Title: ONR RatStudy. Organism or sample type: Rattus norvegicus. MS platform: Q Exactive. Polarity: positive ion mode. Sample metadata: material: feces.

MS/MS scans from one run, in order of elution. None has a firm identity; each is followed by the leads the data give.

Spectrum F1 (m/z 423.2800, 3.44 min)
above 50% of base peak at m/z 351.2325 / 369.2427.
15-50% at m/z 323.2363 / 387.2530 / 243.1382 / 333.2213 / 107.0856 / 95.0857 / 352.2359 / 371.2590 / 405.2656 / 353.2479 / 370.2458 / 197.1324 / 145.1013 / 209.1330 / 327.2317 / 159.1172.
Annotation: Low-mass fragments fit 159.1172 C12H15+, 145.1013 C11H13+, 107.0856 C8H11+, 95.0857 C7H11+.

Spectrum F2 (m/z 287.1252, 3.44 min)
above 50% of base peak at m/z 287.1251 [C15H20NaO4+ (precursor)].
4-15% at m/z 241.1946 / 81.0702 [C6H9+] / 109.1013 [C8H13+] / 145.1012 [C11H13+] / 95.0856 [C7H11+] / 269.1897 / 121.1014 [C9H13+] / 159.1169 [C12H15+] / 133.1012 [C10H13+] / 147.1169 [C11H15+] / 107.0854 [C8H11+] / 131.0856 [C10H11+] / 233.1168 [C14H17O3+ loss of CH3NaO].
below 4% at m/z 187.1124 [C13H15O+] / 105.0697 [C8H9+] / 119.0861 [C9H11+] / 171.1167 [C13H15+].
Annotation: C15H20NaO4+; most likely C15H20O4 as [M+Na]+. No structure assigned.

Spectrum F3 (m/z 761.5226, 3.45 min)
above 50% of base peak at m/z 327.2319 [C22H31O2+].
15-50% at m/z 345.2430 [C22H33O3+] / 253.1952 [C19H25+] / 328.2352.
4-15% at m/z 159.1171 [C12H15+] / 299.2369 [C21H31O+] / 309.2211 [C22H29O+] / 281.2261 [C21H29+] / 161.1327 [C12H17+] / 271.2054 [C19H27O+] / 346.2462 / 147.1170 [C11H15+] / 254.1997 / 173.1328 [C13H17+] / 81.0701 [C6H9+] / 315.2317 [C21H31O2+] / 299.2003 [C20H27O2+] / 145.1015 [C11H13+].
Annotation: Best ion formula, uncertain: C44H73O10+.
Candidates for C22H36O5 [2M+H]+, with the chance of each: 30% Bisnorcholic acid, CC(C(=O)O)C1CCC2C3C(O)CC4CC(O)CCC4(C)C3CC(O)C12C; 13% Dinoravicholic acid, CC(C(=O)O)C1C(O)CC2C3C(O)CC4CC(O)CCC4(C)C3CCC21C; 4% Dinorhyocholic acid, CC(C(=O)O)C1CCC2C3C(O)C(O)C4CC(O)CCC4(C)C3CCC12C; 53% none of these

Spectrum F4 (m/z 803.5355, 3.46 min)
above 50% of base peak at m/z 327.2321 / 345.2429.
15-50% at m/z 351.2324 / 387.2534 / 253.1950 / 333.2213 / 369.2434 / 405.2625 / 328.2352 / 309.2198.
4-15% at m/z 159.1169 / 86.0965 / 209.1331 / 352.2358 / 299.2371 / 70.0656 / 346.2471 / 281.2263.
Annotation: Low-mass fragments fit 159.1169 C12H15+, 86.0965 C5H12N+, 70.0656 C4H8N+.

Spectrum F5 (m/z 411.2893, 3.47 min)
above 50% of base peak at m/z 411.2892 [C27H39O3+ (precursor)] / 356.2671 / 109.1012 [C8H13+] / 371.1833 / 81.0702 [C6H9+] / 95.0855 [C7H11+] / 157.1013 [C12H13+] / 147.1170 [C11H15+] / 107.0859 [C8H11+].
15-50% at m/z 159.1172 [C12H15+] / 121.1013 [C9H13+] / 393.2788 [C27H37O2+ loss of H2O] / 133.1010 [C10H13+] / 145.1007 [C11H13+] / 93.0700 [C7H9+] / 131.0856 [C10H11+] / 160.1201 / 119.0856 [C9H11+].
Annotation: C27H39O3+; most likely C27H42O5 as [M+H-2H2O]+. No structure assigned. Class: Steroids and steroid derivatives.

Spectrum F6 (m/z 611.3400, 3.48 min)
above 50% of base peak at m/z 180.1021 [C10H14NO2+].
15-50% at m/z 303.1700 [C17H23N2O3+] / 181.1057 / 304.1731.
4-15% at m/z 468.2484 [C26H34N3O5+] / 344.1729 [C19H24N2O4+•] / 319.1653 [C17H23N2O4+] / 86.0967 [C5H12N+] / 593.3322 [C33H45N4O6+ loss of H2O] / 301.1544 [C17H21N2O3+] / 305.1808 [C12H25N4O5+] / 343.1660 [C19H23N2O4+] / 124.0759 [C7H10NO+] / 611.3365 / 70.0655 [C4H8N+] / 469.2495 / 486.2595 [C26H36N3O6+] / 182.1074.
Annotation: C33H47N4O7+; most likely C33H46N4O7 as [M+H]+. No structure assigned.

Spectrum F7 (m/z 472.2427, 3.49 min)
above 50% of base peak at m/z 472.2453 [C25H34N3O6+ (precursor)] / 347.1604 [C18H23N2O5+].
15-50% at m/z 287.1385 [C16H19N2O3+] / 123.1169 [C9H15+] / 121.1014 [C9H13+] / 109.1016 [C8H13+] / 180.1026 [C10H14NO2+] / 95.0858 [C7H11+] / 329.1481 [C18H21N2O4+] / 83.0859 [C6H11+] / 107.0856 [C8H11+] / 81.0703 [C6H9+] / 159.1170 [C12H15+] / 133.1012 [C10H13+] / 346.1488 / 145.1017 [C11H13+] / 412.2230 [C23H30N3O4+ loss of C2H4O2] / 147.1171 [C11H15+].
Annotation: C25H34N3O6+; most likely C25H33N3O6 as [M+H]+. No structure assigned. This scan alone may not settle the call.

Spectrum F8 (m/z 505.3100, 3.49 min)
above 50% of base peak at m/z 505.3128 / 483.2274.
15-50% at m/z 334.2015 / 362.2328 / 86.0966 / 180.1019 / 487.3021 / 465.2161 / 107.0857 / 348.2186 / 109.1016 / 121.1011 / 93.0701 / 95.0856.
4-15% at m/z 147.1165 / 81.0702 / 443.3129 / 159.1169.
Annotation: Low-mass fragments fit 159.1169 C12H15+, 147.1165 C11H15+, 121.1011 C9H13+, 109.1016 C8H13+, 107.0857 C8H11+, 95.0856 C7H11+, 93.0701 C7H9+, 86.0966 C5H12N+, 81.0702 C6H9+. Often a marker: 86.0966 (leucine or isoleucine immonium); isomers are possible.

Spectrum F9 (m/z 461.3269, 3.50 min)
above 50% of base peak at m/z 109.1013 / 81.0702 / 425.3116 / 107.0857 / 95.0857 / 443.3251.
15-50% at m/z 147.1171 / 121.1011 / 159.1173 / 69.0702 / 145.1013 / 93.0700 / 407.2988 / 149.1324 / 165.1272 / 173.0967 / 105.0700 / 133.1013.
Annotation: Low-mass fragments fit 159.1173 C12H15+, 149.1324 C11H17+, 147.1171 C11H15+, 145.1013 C11H13+, 133.1013 C10H13+, 121.1011 C9H13+, 109.1013 C8H13+, 107.0857 C8H11+, 105.0700 C8H9+, 95.0857 C7H11+, 93.0700 C7H9+, 81.0702 C6H9+, 69.0702 C5H9+.

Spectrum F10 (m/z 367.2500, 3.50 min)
above 50% of base peak at m/z 331.2266 [C21H31O3+ loss of 2 H2O].
15-50% at m/z 313.2147 [C21H29O2+ loss of 3 H2O] / 133.1014 [C10H13+] / 107.0856 [C8H11+] / 269.1898 [C19H25O+ loss of C2H10O4] / 147.1168 [C11H15+] / 95.0856 [C7H11+] / 287.2002 [C19H27O2+ loss of C2H8O3] / 109.1013 [C8H13+] / 332.2298 / 285.1850 [C19H25O2+ loss of C2H10O3] / 121.1012 [C9H13+] / 159.1171 [C12H15+] / 145.1013 [C11H13+] / 81.0701 [C6H9+] / 295.2049 [C21H27O+ loss of H8O4] / 119.0857 [C9H11+] / 171.1170 [C13H15+].
Annotation: C21H35O5+; most likely C21H34O5 as [M+H]+. No structure assigned. This scan alone may not settle the call.
Candidates for C21H34O5 [M+H]+, with the chance of each: 31% Cortolone, CC12CCC(O)CC1CCC1C2C(=O)CC2(C)C1CCC2(O)C(O)CO; 69% none of these

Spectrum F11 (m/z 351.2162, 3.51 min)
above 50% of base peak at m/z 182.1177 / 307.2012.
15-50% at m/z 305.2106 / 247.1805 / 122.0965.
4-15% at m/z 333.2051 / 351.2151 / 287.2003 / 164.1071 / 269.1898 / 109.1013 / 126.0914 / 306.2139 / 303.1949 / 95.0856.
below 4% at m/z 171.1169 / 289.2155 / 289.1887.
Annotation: C20H31O5+; most likely C20H30O5 as [M+H]+. No structure assigned. Some main peaks are unassigned, so the spectrum may be mixed.

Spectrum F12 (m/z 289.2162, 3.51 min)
above 50% of base peak at m/z 247.1805 / 122.0966 / 289.2163 [C19H29O2+ (precursor)].
15-50% at m/z 95.0856 [C7H11+] / 147.1166 [C11H15+] / 109.1013 [C8H13+] / 93.0701 [C7H9+] / 243.2109 [C18H27+ loss of CH2O2] / 81.0701 [C6H9+] / 271.2057 [C19H27O+ loss of H2O] / 189.1277 [C13H17O+] / 119.0856 [C9H11+] / 135.1172 [C10H15+] / 133.1017 [C10H13+] / 107.0858 [C8H11+] / 270.2433 / 105.0700 [C8H9+] / 149.1330 [C11H17+].
Annotation: Ion formula C19H29O2+; adduct and structure open. This scan alone may not settle the call.

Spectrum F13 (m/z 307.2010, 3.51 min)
above 50% of base peak at m/z 182.1177 [C10H16NO2+].
15-50% at m/z 122.0965 [C8H12N+] / 247.1805 [C15H23N2O+ loss of C2H4O2].
4-15% at m/z 307.2011 [C17H27N2O3+ (precursor)] / 183.1211 / 164.1072 [C10H14NO+] / 126.0914 [C7H12NO+] / 83.0857 [C6H11+].
below 4% at m/z 248.1837 / 123.0999 / 55.0548 / 289.1908 / 180.1020 / 165.1109.
Annotation: Best ion formula, uncertain: C17H27N2O3+.

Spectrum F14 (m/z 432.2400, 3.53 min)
above 50% of base peak at m/z 69.0703 [C5H9+] / 432.2415 [C21H38NO6S+ (precursor)] / 240.1056 [C12H18NO2S+] / 304.1212 [C13H22NO5S+] / 109.1013 [C8H13+] / 414.2314 [C21H36NO5S+ loss of H2O].
15-50% at m/z 95.0857 [C7H11+] / 81.0701 [C6H9+] / 258.1160 [C12H20NO3S+] / 293.2106 [C18H29O3+] / 107.0856 [C8H11+] / 121.1013 [C9H13+] / 159.1170 [C12H15+] / 145.1013 [C11H13+] / 147.1172 [C11H15+] / 119.0857 [C9H11+] / 93.0700 [C7H9+] / 133.1014 [C10H13+].
Annotation: Best ion formula, uncertain: C21H38NO6S+.

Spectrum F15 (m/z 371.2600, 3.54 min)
above 50% of base peak at m/z 353.2481 [C24H33O2+ loss of H2O] / 60.0449 / 371.2592 [C24H35O3+ (precursor)].
15-50% at m/z 95.0857 [C7H11+] / 261.1477 [C16H21O3+] / 159.1171 [C12H15+] / 157.1014 [C12H13+] / 335.2375 [C24H31O+ loss of 2 H2O] / 81.0701 [C6H9+] / 329.1836 / 211.1484 [C16H19+] / 354.2517 / 145.1016 [C11H13+] / 133.1012 [C10H13+] / 252.1871 [C19H24+•] / 107.0856 [C8H11+] / 147.1171 [C11H15+] / 121.1014 [C9H13+].
Annotation: C24H35O3+; most likely C24H38O5 as [M+H-2H2O]+. No structure assigned. Class: Steroids and steroid derivatives.

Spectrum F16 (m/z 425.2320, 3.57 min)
above 50% of base peak at m/z 371.2586 / 353.2480 / 227.1797 [C17H23+].
15-50% at m/z 425.2317 [C24H34NaO5+ (precursor)] / 389.2693 / 354.2518 / 372.2620 / 159.1171 [C12H15+] / 355.2628 / 335.2374 / 300.1819 / 145.1013 [C11H13+] / 147.1169 [C11H15+] / 95.0857 [C7H11+] / 373.2740 / 157.1013 [C12H13+] / 133.1013 [C10H13+].
4-15% at m/z 81.0701 [C6H9+].
Annotation: Best ion formula, uncertain: C24H34NaO5+.

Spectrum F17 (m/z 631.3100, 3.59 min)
above 50% of base peak at m/z 329.1471 / 180.1020 [C10H14NO2+] / 202.0841 [C10H13NNaO2+].
15-50% at m/z 325.1519 / 204.0632 [C9H11NNaO3+] / 330.1514.
4-15% at m/z 132.0421 [C6H7NNaO+] / 327.1306 / 328.1345 [C22H18NO2+] / 86.0964 [C5H12N+] / 205.0706 / 70.0655 [C4H8N+] / 206.0789 [C9H13NNaO3+] / 203.0874 / 181.1054 / 137.0596 [C8H9O2+].
below 4% at m/z 72.0812 / 146.0583.
Annotation: Best ion formula, uncertain: C33H44N4NaO7+.
Candidates for C33H44N4O7 [M+Na]+, with the chance of each: 25% CCC1=C(C)C(Cc2[nH]c(Cc3[nH]c(CC4NC(=O)C(C)=C4CCO)c(C)c3CCC(=O)O)c(CCC(=O)O)c2C)NC1=O; 75% none of these

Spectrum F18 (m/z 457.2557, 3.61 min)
above 50% of base peak at m/z 457.2564 [C25H38NaO6+ (precursor)].
15-50% at m/z 439.2458 [C25H36NaO5+ loss of H2O].
4-15% at m/z 440.2488.
below 4% at m/z 107.0857 [C8H11+] / 109.1013 [C8H13+] / 95.0858 [C7H11+] / 166.0866 / 81.0701 [C6H9+] / 159.1171 [C12H15+] / 121.1015 [C9H13+] / 145.1018 [C11H13+] / 421.2321 / 180.1027 / 93.0701 / 135.1167 / 105.0701 / 69.0702 / 133.1012.
Annotation: C25H38NaO6+; most likely C25H38O6 as [M+Na]+. No structure assigned. Class: Prenol lipids.

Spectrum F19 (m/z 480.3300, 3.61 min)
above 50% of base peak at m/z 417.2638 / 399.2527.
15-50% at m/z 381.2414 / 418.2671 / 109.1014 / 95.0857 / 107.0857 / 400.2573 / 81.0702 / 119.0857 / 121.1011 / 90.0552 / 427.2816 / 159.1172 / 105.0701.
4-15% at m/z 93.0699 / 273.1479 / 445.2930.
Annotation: Losses from the precursor: H2O + NH3 to 445.2930. Low-mass fragments fit 159.1172 C12H15+, 121.1011 C9H13+, 119.0857 C9H11+, 109.1014 C8H13+, 107.0857 C8H11+, 105.0701 C8H9+, 95.0857 C7H11+, 93.0699 C7H9+, 90.0552 C3H8NO2+, 81.0702 C6H9+.

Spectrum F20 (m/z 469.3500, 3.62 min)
above 50% of base peak at m/z 301.1542 / 85.0650 [C5H9O+].
15-50% at m/z 125.0962 [C8H13O+] / 397.3122 [C27H41O2+ loss of H8O4] / 109.1013 [C8H13+] / 379.3008 [C27H39O+ loss of H10O5] / 95.0856 [C7H11+] / 107.0857 [C8H11+] / 121.1014 [C9H13+] / 81.0701 [C6H9+] / 159.1171 [C12H15+] / 415.3238 / 145.1016 [C11H13+] / 119.0855 [C9H11+] / 93.0701 [C7H9+] / 251.1801 [C19H23+] / 147.1170 [C11H15+] / 133.1013 [C10H13+].
Annotation: C27H49O6+; most likely C27H48O6 as [M+H]+. No structure assigned. This scan alone may not settle the call.

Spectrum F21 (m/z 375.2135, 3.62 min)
above 50% of base peak at m/z 375.2148 [C20H32NaO5+ (precursor)].
15-50% at m/z 357.2050 [C20H30NaO4+ loss of H2O].
4-15% at m/z 95.0857 [C7H11+] / 81.0702 [C6H9+] / 121.1013 [C9H13+] / 107.0857 [C8H11+] / 356.2665 / 339.2315 / 147.1169 [C11H15+] / 109.1013 [C8H13+] / 159.1169 [C12H15+] / 93.0701 [C7H9+] / 223.1692 [C14H23O2+] / 133.1012 [C10H13+] / 119.0858 [C9H11+] / 123.0804 [C8H11O+] / 358.2058 / 137.0598 [C8H9O2+].
Annotation: Best ion formula, uncertain: C20H32NaO5+.
Candidates for C20H32O5 [M+Na]+, with the chance of each: 26% PGI2, CCCCCC(O)C=CC1C(O)CC2OC(=CCCCC(=O)O)CC21; 13% Thromboxane A2, CCCCCC(O)C=CC1OC2CC(O2)C1CC=CCCCC(=O)O; 61% none of these

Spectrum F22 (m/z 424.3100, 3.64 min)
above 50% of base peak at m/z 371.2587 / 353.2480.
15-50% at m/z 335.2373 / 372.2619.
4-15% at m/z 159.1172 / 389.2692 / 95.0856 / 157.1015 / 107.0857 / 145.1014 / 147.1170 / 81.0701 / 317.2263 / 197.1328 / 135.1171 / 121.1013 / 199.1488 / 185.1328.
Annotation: Low-mass fragments fit 159.1172 C12H15+, 157.1015 C12H13+, 147.1170 C11H15+, 145.1014 C11H13+, 135.1171 C10H15+, 121.1013 C9H13+, 107.0857 C8H11+, 95.0856 C7H11+, 81.0701 C6H9+.

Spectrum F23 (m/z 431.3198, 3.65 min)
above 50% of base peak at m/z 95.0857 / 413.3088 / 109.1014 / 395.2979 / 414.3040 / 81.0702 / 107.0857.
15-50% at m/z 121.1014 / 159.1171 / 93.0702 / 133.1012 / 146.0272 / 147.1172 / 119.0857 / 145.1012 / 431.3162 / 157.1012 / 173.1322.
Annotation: Losses from the precursor: H2O to 413.3088, 2 H2O to 395.2979. Low-mass fragments fit 173.1322 C13H17+, 159.1171 C12H15+, 157.1012 C12H13+, 147.1172 C11H15+, 145.1012 C11H13+, 133.1012 C10H13+, 121.1014 C9H13+, 119.0857 C9H11+, 109.1014 C8H13+, 107.0857 C8H11+, 95.0857 C7H11+, 93.0702 C7H9+, 81.0702 C6H9+. Ranked ion formulas (unconfirmed): C24H47O4S+, score 0.40.

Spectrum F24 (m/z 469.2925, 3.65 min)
above 50% of base peak at m/z 469.2932 [C27H42NaO5+ (precursor)].
15-50% at m/z 301.1545.
4-15% at m/z 85.0651 [C5H9O+] / 109.1014 [C8H13+] / 125.0964 [C8H13O+] / 121.1013 [C9H13+] / 95.0857 [C7H11+] / 81.0703 [C6H9+] / 379.3006 / 107.0856 [C8H11+] / 397.3117 / 159.1172 [C12H15+].
below 4% at m/z 93.0700 [C7H9+] / 145.1013 [C11H13+] / 133.1014 [C10H13+] / 199.1475 [C15H19+] / 119.0856 [C9H11+] / 173.1329 [C13H17+].
Annotation: C27H42NaO5+; most likely C27H42O5 as [M+Na]+. No structure assigned. This scan alone may not settle the call.

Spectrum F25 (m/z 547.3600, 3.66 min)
above 50% of base peak at m/z 547.3640 [C30H52NaO7+ (precursor)] / 105.0337 [C7H5O+].
15-50% at m/z 107.0493 [C7H7O+] / 267.0869 [C13H15O6+].
4-15% at m/z 299.1764 / 106.0366 / 180.1021 / 127.0392 [C6H7O3+] / 86.0966 / 268.0911 / 249.0760 [C13H13O5+].
below 4% at m/z 147.1169 / 140.0684 / 361.2375 / 529.3541 / 379.2456 / 159.1172 / 109.1012.
Annotation: C30H52NaO7+; most likely C30H52O7 as [M+Na]+. No structure assigned. This scan alone may not settle the call.
